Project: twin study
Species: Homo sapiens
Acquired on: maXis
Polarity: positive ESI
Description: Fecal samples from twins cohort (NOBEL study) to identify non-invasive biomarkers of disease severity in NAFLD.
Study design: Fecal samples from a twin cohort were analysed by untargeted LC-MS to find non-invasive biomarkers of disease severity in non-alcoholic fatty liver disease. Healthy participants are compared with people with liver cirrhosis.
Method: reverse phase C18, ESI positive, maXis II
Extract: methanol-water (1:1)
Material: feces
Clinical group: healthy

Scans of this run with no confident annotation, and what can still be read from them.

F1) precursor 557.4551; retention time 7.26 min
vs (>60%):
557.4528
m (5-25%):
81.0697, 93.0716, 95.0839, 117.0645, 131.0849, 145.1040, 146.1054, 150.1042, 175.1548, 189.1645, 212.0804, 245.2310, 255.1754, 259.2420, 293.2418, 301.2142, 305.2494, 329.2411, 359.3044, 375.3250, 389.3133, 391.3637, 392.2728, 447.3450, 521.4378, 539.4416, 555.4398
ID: Tentative composition C36H61O4+.

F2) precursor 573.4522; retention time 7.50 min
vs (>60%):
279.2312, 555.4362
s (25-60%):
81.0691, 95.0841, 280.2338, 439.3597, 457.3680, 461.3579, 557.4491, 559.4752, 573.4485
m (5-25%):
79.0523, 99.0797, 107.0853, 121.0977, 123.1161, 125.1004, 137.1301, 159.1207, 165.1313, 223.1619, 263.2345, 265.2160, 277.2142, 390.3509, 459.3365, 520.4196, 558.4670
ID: Tentative composition C36H61O5+.

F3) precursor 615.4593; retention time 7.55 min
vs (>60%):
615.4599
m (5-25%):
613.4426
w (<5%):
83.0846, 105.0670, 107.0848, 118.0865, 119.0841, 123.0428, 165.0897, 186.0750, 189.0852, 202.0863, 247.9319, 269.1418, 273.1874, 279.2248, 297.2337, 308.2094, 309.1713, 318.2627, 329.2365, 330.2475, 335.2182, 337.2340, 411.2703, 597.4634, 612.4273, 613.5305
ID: Tentative composition C38H63O6+. This scan alone may not settle the call.

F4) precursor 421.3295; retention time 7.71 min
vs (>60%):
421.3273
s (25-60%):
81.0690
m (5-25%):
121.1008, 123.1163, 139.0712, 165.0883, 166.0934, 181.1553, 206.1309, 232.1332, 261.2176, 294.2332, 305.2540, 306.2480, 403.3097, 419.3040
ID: By mass alone: 123.1163 C9H15+, 121.1008 C9H13+, 81.0690 C6H9+.

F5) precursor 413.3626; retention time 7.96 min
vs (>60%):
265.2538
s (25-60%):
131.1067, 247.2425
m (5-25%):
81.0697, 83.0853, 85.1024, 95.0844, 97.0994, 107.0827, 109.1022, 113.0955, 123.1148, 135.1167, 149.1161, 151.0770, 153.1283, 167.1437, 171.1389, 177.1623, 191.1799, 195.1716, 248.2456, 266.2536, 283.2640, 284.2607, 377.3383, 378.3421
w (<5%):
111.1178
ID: Tentative composition C25H49O4+.
Assigned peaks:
  377.3383: C25H45O2+ (loss of 2 H2O)
  283.2640: C18H35O2+
  265.2538: C18H33O+
  191.1799: C14H23+
  177.1623: C13H21+
  167.1437: C11H19O+
  149.1161: C7H17O3+
  135.1167: C10H15+
  131.1067: C7H15O2+
  113.0955: C7H13O+
  95.0844: C7H11+
  83.0853: C6H11+
  81.0697: C6H9+

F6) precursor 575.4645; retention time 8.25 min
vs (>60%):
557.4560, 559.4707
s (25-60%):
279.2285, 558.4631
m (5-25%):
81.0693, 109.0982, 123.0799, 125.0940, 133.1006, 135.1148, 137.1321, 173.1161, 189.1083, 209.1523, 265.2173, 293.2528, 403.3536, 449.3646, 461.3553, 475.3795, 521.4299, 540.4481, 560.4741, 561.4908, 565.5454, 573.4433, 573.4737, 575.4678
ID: Tentative composition C36H63O5+.

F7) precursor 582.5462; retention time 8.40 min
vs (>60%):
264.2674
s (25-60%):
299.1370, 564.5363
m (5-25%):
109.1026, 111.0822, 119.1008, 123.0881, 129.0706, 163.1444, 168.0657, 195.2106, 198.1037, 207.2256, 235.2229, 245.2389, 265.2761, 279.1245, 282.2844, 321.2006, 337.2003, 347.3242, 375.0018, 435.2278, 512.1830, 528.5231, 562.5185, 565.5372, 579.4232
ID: Tentatively the lipid Cer 36:1;O3 (C36H71NO4, [M+H]+). (p = 0.58).
Assigned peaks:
  564.5363: C36H70NO3+ (loss of H2O)
  264.2674: C18H34N+
  195.2106: C14H27+
  129.0706: C10H9+

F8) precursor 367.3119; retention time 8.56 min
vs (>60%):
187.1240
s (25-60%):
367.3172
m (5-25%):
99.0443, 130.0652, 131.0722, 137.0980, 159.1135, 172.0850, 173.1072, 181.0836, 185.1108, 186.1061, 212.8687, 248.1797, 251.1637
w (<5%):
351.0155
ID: By mass alone: 130.0652 C9H8N+, 99.0443 C5H7O2+.

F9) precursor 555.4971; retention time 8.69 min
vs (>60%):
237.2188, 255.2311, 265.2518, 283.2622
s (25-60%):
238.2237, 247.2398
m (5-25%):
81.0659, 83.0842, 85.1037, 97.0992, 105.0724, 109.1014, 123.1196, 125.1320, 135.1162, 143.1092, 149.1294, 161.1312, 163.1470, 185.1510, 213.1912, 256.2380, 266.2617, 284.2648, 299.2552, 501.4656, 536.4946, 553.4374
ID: Neutral losses: 3 H2O to 501.4656. By mass alone: 163.1470 C12H19+, 135.1162 C10H15+, 125.1320 C9H17+, 109.1014 C8H13+.

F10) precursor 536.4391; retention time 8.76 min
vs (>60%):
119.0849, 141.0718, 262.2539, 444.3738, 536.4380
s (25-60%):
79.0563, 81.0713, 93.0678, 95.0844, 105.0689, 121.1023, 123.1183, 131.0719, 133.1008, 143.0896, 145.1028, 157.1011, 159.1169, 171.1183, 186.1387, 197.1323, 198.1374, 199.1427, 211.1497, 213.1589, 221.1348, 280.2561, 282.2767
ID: By mass alone: 159.1169 C12H15+, 157.1011 C12H13+, 133.1008 C10H13+, 119.0849 C9H11+.

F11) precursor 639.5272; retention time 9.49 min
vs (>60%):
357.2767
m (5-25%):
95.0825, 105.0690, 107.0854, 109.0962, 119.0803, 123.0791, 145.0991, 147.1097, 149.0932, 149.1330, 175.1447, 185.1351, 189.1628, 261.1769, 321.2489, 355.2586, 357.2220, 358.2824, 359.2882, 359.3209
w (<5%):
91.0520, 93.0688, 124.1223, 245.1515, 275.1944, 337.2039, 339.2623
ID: By mass alone: 149.1330 C11H17+, 119.0803 C4H11N2O2+, 107.0854 C8H11+, 105.0690 C8H9+.
